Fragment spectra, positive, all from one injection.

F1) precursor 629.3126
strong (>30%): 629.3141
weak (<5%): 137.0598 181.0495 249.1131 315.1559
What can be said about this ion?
[M+K]+ of C26H54O14, probably HO-PEG13-OH, OCCOCCOCCOCCOCCOCCOCCOCCOCCOCCOCCOCCOCCO. A better scan would help confirm this. Confidence 0.74. It comes off at 2.5 min.
Candidates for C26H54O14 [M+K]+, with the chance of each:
- HO-PEG13-OH, OCCOCCOCCOCCOCCOCCOCCOCCOCCOCCOCCOCCOCCO: 0.74
- other: 0.26
Annotated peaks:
- 137.0598 C8H9O2+
- 181.0495 C9H9O4+
- 249.1131 C14H17O4+
- 315.1559 C14H28KO5+
- 629.3141 precursor

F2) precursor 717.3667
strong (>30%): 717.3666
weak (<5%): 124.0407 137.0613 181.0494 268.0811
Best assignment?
Ion formula C30H62KO16+; adduct and structure open. This ion alone may not settle the call. It comes off at 2.6 min.

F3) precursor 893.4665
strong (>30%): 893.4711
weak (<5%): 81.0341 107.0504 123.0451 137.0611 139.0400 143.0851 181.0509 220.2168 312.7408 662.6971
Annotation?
Tentative composition C38H78KO20+. This ion alone may not settle the call. It comes off at 2.9 min.

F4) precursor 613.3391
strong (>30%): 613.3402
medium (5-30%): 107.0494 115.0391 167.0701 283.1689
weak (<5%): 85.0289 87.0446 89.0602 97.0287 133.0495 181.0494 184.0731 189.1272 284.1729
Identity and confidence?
Fragments with one fitting formula: 115.0391 C5H7O3+, 107.0494 C7H7O+, 97.0287 C5H5O2+, 89.0602 C4H9O2+, 87.0446 C4H7O2+, 85.0289 C4H5O2+. Commonly read as 89.0602 (polyethylene glycol unit), though other structures fit. No formula scored well. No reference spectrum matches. It comes off at 3.2 min.

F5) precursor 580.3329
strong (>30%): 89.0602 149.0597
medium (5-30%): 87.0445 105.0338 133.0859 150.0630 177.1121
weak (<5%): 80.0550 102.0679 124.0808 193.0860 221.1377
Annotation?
[M+NH4]+ of C27H46O12, probably O=C(OCCOCCOCCOCCOCCOCCOCCOCCOCCOCCO)c1ccccc1. Likely class: Benzene and substituted derivatives. Confidence 0.70. It comes off at 3.6 min.
Candidates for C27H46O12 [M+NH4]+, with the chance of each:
- O=C(OCCOCCOCCOCCOCCOCCOCCOCCOCCOCCO)c1ccccc1: 0.70
- other: 0.30
Annotated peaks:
- 87.0445 C4H7O2+
- 89.0602 C4H9O2+
- 105.0338 C7H5O+ benzoyl
- 149.0597 C9H9O2+
- 177.1121 C8H17O4+

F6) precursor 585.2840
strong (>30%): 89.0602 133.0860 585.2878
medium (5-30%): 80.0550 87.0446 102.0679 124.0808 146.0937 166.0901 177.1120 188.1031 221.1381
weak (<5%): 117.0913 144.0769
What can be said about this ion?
[M+Na]+ of C27H46O12; best candidate, uncertain: O=C(OCCOCCOCCOCCOCCOCCOCCOCCOCCOCCO)c1ccccc1. This ion alone may not settle the call. Confidence 0.56. It comes off at 3.6 min.
Annotated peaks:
- 87.0446 C4H7O2+
- 89.0602 C4H9O2+
- 117.0913 C6H13O2+
- 177.1120 C8H17O4+
- 221.1381 C10H21O5+
- 585.2878 precursor

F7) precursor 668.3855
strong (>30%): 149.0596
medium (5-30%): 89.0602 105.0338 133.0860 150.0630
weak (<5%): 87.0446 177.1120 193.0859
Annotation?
[M+NH4]+ of C31H54O14, probably O=C(OCCOCCOCCOCCOCCOCCOCCOCCOCCOCCOCCOCCO)c1ccccc1. Likely class: Benzene and substituted derivatives. Confidence 0.71. It comes off at 3.7 min.
Candidates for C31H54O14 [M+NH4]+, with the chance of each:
- O=C(OCCOCCOCCOCCOCCOCCOCCOCCOCCOCCOCCOCCO)c1ccccc1: 0.71
- other: 0.29
Annotated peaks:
- 89.0602 C4H9O2+
- 105.0338 C7H5O+ benzoyl
- 149.0596 C9H9O2+
- 177.1120 C8H17O4+

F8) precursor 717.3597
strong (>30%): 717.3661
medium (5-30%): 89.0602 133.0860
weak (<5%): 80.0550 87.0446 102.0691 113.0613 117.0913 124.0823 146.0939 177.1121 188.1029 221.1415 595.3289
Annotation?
Fragments with one fitting formula: 89.0602 C4H9O2+, 87.0446 C4H7O2+. Commonly read as 89.0602 (polyethylene glycol unit), though other structures fit. No formula scored well. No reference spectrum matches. It comes off at 3.7 min.

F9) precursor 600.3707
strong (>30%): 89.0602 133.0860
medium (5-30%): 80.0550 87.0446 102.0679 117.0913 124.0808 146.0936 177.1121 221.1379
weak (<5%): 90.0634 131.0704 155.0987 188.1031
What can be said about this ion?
Fragments with one fitting formula: 89.0602 C4H9O2+, 87.0446 C4H7O2+. Commonly read as 89.0602 (polyethylene glycol unit), though other structures fit. No formula scored well. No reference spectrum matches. It comes off at 4.0 min.

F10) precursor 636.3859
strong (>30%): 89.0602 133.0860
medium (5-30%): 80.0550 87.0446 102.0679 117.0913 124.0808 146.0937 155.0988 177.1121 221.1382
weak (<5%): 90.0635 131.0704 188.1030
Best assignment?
[M+H]+ of C28H58O15; best candidate, uncertain: HO-PEG14-OH, OCCOCCOCCOCCOCCOCCOCCOCCOCCOCCOCCOCCOCCOCCO. What was isolated is the M+1 isotope of that ion. Confidence 0.59. It comes off at 4.0 min.

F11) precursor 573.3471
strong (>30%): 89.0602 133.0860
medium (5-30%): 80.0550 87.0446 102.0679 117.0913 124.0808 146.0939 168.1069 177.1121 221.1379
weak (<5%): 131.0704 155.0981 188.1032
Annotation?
Tentative composition C26H53O13+. Confidence 0.54. It comes off at 4.0 min.
Candidates, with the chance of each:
- HO-PEG13-OH, OCCOCCOCCOCCOCCOCCOCCOCCOCCOCCOCCOCCOCCO as [M+H-H2O]+: 0.30
- C=COCCOCCOCCOCCOCCOCCOCCOCCOCCOCCOCCOCCO as [M+H]+: 0.05
- C1COCCOCCOCCOCCOCCOCCOCCOCCOCCOCCOCCOCCO1 as [M+H]+: 0.05
- CC(C)(C)OC(=O)COCCOCCOCCOCCOCCOCCOCCOCCOCCOCCO as [M+H]+: 0.04
- other: 0.56
Annotated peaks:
- 87.0446 C4H7O2+
- 89.0602 C4H9O2+
- 117.0913 C6H13O2+
- 131.0704 C6H11O3+
- 177.1121 C8H17O4+
- 221.1379 C10H21O5+

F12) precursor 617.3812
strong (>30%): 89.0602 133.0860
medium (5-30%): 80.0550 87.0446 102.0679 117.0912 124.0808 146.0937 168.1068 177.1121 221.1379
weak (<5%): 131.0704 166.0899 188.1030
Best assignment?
Fragments with one fitting formula: 89.0602 C4H9O2+, 87.0446 C4H7O2+. Commonly read as 89.0602 (polyethylene glycol unit), though other structures fit. No formula scored well. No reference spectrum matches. It comes off at 4.0 min.

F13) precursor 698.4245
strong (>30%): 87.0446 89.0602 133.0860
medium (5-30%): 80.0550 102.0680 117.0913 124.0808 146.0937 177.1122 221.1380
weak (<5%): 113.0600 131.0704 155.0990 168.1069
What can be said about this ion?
Fragments with one fitting formula: 89.0602 C4H9O2+, 87.0446 C4H7O2+. Commonly read as 89.0602 (polyethylene glycol unit), though other structures fit. No formula scored well. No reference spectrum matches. It comes off at 4.0 min.

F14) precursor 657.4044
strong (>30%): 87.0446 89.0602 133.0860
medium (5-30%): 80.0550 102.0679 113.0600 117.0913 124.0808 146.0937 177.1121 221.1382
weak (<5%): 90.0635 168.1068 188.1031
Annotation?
Fragments with one fitting formula: 113.0600 C6H9O2+, 89.0602 C4H9O2+, 87.0446 C4H7O2+. Commonly read as 89.0602 (polyethylene glycol unit), though other structures fit. No formula scored well. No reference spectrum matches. It comes off at 4.0 min.

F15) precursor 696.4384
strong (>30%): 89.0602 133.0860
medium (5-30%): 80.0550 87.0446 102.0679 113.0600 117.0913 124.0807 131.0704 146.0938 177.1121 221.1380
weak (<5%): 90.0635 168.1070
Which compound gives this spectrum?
[M+NH4]+ of C30H62O16; a weak lead is HO-PEG15-OH, OCCOCCOCCOCCOCCOCCOCCOCCOCCOCCOCCOCCOCCOCCOCCO or something close to it. The call may need more than this one scan. Confidence 0.52. It comes off at 4.1 min.
Candidates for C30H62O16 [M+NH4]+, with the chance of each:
- HO-PEG15-OH, OCCOCCOCCOCCOCCOCCOCCOCCOCCOCCOCCOCCOCCOCCOCCO: 0.24
- other: 0.76
Annotated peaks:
- 87.0446 C4H7O2+
- 89.0602 C4H9O2+
- 113.0600 C6H9O2+
- 117.0913 C6H13O2+
- 131.0704 C6H11O3+
- 177.1121 C8H17O4+
- 221.1380 C10H21O5+

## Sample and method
Listed for the study as a whole: Homo sapiens, environmental samples
MS platform: Orbitrap (Q-Exactive)
Preparation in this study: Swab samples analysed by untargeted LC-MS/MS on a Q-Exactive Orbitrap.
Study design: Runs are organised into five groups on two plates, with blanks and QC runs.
Sample metadata: material: swab
MassIVE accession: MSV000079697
